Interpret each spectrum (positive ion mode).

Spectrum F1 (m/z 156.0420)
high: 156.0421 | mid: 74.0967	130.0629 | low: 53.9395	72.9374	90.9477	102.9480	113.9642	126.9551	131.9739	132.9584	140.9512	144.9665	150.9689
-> Reads as inorganic or metal-containing ion. This scan alone may not settle the call. Confidence 0.78. RT = 3 s

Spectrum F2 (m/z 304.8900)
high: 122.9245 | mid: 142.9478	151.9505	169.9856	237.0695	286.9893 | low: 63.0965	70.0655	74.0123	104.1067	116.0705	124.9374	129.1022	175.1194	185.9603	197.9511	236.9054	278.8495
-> Reads as inorganic or metal-containing ion. Confidence 0.80. RT = 12 s

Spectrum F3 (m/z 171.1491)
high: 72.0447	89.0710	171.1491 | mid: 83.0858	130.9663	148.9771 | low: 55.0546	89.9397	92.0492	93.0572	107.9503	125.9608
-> Tentatively 3-Cyclohexyl-1,1-dimethylurea, CN(C)C(=O)NC1CCCCC1 or a related isomer (C9H18N2O, [M+H]+). Confidence 0.65. RT = 3 s.
Possible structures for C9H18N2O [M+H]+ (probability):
  3-Cyclohexyl-1,1-dimethylurea, CN(C)C(=O)NC1CCCCC1: 35%
  something else: 65%
Fragment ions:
  55.0546: C4H7+
  72.0447: C3H6NO+ (loss of C6H13N)
  83.0858: C6H11+ (loss of C3H8N2O)
  89.0710: C3H9N2O+ (loss of C6H10)
  171.1491: precursor

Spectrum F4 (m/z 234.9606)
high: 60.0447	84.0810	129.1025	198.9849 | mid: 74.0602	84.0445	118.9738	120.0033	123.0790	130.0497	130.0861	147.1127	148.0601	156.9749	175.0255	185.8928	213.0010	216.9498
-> Reads as inorganic or metal-containing ion. This scan alone may not settle the call. Confidence 0.78. RT = 12 s

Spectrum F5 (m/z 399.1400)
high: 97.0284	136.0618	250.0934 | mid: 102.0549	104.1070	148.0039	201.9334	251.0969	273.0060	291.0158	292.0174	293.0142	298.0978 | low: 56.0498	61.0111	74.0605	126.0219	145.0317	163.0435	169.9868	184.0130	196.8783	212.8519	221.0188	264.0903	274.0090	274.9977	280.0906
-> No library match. No confident formula. By mass alone: 136.0618 C5H6N5+, 104.1070 C5H14NO+, 102.0549 C4H8NO2+, 97.0284 C5H5O2+, 74.0605 C3H8NO+, 56.0498 C3H6N+. RT = 13 s

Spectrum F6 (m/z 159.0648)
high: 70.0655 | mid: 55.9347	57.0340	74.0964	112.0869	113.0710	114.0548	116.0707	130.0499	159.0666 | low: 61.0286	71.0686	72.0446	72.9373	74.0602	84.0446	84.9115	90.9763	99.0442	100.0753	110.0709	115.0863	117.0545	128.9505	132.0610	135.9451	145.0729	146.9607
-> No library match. No confident formula. By mass alone: 130.0499 C5H8NO3+, 114.0548 C5H8NO2+, 113.0710 C5H9N2O+, 84.0446 C4H6NO+, 57.0340 C3H5O+. RT = 13 s

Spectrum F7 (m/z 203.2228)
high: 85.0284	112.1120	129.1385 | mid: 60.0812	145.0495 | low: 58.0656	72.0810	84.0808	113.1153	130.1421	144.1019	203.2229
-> Spermine, NCCCNCCCCNCCCN; C10H26N4, [M+H]+. No standard was run. Much of the strong signal is not assigned to this ion. RT = 20 s

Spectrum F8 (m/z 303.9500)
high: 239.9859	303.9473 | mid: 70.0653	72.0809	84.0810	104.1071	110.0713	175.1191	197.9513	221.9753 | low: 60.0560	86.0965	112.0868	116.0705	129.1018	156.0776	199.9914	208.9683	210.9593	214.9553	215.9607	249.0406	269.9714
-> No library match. No confident formula. By mass alone: 86.0965 C5H12N+, 84.0810 C5H10N+, 72.0809 C4H10N+, 70.0653 C4H8N+. RT = 17 s

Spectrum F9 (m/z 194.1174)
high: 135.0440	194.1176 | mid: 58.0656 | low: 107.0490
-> Tentatively (4-carboxyphenyl)methyl-trimethylazanium, C[N+](C)(C)Cc1ccc(C(=O)O)cc1 (C11H16NO2, [M]+). Confidence 0.58. RT = 2 s.
Possible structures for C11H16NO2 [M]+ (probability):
  (4-carboxyphenyl)methyl-trimethylazanium, C[N+](C)(C)Cc1ccc(C(=O)O)cc1: 58%
  (3-carboxyphenyl)methyl-trimethylazanium, C[N+](C)(C)Cc1cccc(C(=O)O)c1: 6%
  something else: 36%
Fragment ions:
  58.0656: C3H8N+
  107.0490: C7H7O+ (loss of C4H9NO)
  135.0440: C8H7O2+ (loss of C3H9N)
  194.1176: precursor

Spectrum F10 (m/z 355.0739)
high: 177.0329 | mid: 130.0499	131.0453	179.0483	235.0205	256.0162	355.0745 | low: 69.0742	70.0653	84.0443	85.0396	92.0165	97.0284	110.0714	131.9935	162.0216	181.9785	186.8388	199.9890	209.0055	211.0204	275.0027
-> Likely Cys-Gly disulfide, NC(CSSCC(N)C(=O)NCC(=O)O)C(=O)NCC(=O)O or a close isomer (C10H18N4O6S2, [M+H]+). Confidence 0.72. RT = 18 s.
Possible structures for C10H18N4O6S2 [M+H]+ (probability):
  Cys-Gly disulfide, NC(CSSCC(N)C(=O)NCC(=O)O)C(=O)NCC(=O)O: 72%
  something else: 28%
Fragment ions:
  70.0653: C4H8N+
  84.0443: C4H6NO+
  85.0396: C3H5N2O+
  92.0165: C2H6NOS+
  97.0284: C5H5O2+
  110.0714: C5H8N3+
  130.0499: C5H8NO3+
  131.0453: C4H7N2O3+
  162.0216: C5H8NO3S+
  177.0329: C5H9N2O3S+
  179.0483: C5H11N2O3S+
  209.0055: C5H9N2O3S2+
  211.0204: C5H11N2O3S2+
  235.0205: C7H11N2O3S2+
  355.0745: precursor

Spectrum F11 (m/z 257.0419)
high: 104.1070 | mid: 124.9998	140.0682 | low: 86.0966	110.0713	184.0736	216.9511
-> Tentative composition C7H14O8P+. Another ion of the same compound would help confirm this. Much of the strong signal is not assigned to this ion. RT = 11 s

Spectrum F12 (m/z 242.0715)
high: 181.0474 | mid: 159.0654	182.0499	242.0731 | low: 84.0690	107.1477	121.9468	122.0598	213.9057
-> Likely triacetin, CC(=O)OCC(COC(C)=O)OC(C)=O (C9H14O6, [M+Na]+). Class: Glycerolipids. What was isolated is the M+1 isotope of that ion. Confidence 0.84. RT = 5 s

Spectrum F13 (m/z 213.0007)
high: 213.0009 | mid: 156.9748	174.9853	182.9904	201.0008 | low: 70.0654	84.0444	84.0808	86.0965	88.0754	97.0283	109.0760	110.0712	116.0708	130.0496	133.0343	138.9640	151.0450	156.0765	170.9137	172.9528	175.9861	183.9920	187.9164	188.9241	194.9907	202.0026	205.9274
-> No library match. No confident formula. Losses from the precursor: H2O to 194.9907, CH2O to 182.9904, HPO3 to 133.0343. RT = 17 s

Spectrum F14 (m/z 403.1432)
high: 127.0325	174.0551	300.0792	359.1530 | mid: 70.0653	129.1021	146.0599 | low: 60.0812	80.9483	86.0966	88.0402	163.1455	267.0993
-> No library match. Ranked ion formulas (unconfirmed): C19H23N4O4S+, score 0.82. Top candidate: [M+H]+ of C19H22N4O4S. Under C19H23N4O4S+: fragments: 359.1530 C18H23N4O2S+, 300.0792 C15H14N3O2S+, 174.0551 C10H8NO2+, 146.0599 C9H8NO+, 129.1021 C6H13N2O+, 127.0325 C5H7N2S+, 88.0402 C3H6NO2+, 86.0966 C5H12N+, 70.0653 C4H8N+, 60.0812 C3H10N+. Losses from the precursor: CO2 to 359.1530. RT = 21 s

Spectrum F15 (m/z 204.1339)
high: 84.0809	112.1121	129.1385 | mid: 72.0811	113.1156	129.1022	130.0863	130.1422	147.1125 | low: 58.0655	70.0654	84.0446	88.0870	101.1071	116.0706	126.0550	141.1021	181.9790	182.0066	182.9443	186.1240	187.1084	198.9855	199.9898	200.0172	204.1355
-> Likely GK dipeptide, NCCCCC(NC(=O)CN)C(=O)O or a close isomer (C8H17N3O3, [M+H]+). Confidence 0.74. RT = 12 s.
Possible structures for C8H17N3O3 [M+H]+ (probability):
  GK dipeptide, NCCCCC(NC(=O)CN)C(=O)O: 74%
  lysylglycine, NCCCCC(N)C(=O)NCC(=O)O: 3%
  something else: 23%
Fragment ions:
  58.0655: C3H8N+
  70.0654: C4H8N+
  72.0811: C4H10N+
  84.0809: C5H10N+
  112.1121: C7H14N+ (loss of CH4N2O3)
  129.1022: C6H13N2O+ (loss of C2H5NO2)
  129.1385: C7H17N2+ (loss of CHNO3)
  130.0863: C6H12NO2+ (loss of C2H6N2O)
  141.1021: C7H13N2O+ (loss of CH5NO2)
  147.1125: C6H15N2O2+ (loss of C2H3NO)
  187.1084: C8H15N2O3+ (loss of NH3)
  204.1355: precursor

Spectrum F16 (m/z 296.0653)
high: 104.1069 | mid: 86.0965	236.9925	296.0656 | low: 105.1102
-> Likely Glycero-3-phosphocholine, C[N+](C)(C)CCOP(=O)([O-])OCC(O)CO (C8H20NO6P, [M+K]+). Class: Glycerophospholipids. Confidence 0.87. RT = 14 s.
Possible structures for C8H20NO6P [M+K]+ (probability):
  Glycero-3-phosphocholine, C[N+](C)(C)CCOP(=O)([O-])OCC(O)CO: 87%
  something else: 13%
Fragment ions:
  86.0965: C5H12N+
  104.1069: C5H14NO+ choline
  236.9925: C5H11KO6P+ (piece *CCOP(=O)([O-])OCC(O)CO)
  296.0656: precursor

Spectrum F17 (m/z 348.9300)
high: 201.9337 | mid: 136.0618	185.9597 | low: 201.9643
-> Reads as inorganic or metal-containing ion. Confidence 0.80. RT = 15 s

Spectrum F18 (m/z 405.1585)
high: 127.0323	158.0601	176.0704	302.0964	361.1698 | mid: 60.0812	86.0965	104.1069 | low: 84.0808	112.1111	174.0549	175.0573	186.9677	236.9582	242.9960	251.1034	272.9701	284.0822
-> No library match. Ranked ion formulas (unconfirmed): C19H25N4O4S+, score 0.73. Top candidate: [M+H]+ of C19H24N4O4S. Under C19H25N4O4S+: main product ions: 361.1698 C18H25N4O2S+, 302.0964 C15H16N3O2S+, 251.1034 C12H15N2O4+, 176.0704 C10H10NO2+, 175.0573 C11H11S+, 174.0549 C10H8NO2+, 158.0601 C10H8NO+, 127.0323 C5H7N2S+, 112.1111 C7H14N+, 104.1069 C5H14NO+, 86.0965 C5H12N+, 84.0808 C5H10N+, 60.0812 C3H10N+. Losses from the precursor: CO2 to 361.1698. RT = 20 s

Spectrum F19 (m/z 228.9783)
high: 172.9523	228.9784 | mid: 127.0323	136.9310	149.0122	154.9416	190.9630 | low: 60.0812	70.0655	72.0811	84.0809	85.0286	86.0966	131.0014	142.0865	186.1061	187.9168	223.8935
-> Reads as inorganic or metal-containing ion. This scan alone may not settle the call. Confidence 0.78. RT = 20 s

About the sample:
Sample origin: Mus musculus
Mass spectrometer: Q Exactive
Preparation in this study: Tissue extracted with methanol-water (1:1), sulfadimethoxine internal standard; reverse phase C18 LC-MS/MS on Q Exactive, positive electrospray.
Extract: methanol-water (1:1)
Material: colon
Method: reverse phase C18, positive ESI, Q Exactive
Project: ABX 3D Mouse Plates 1-16
Keywords: 3DMouse
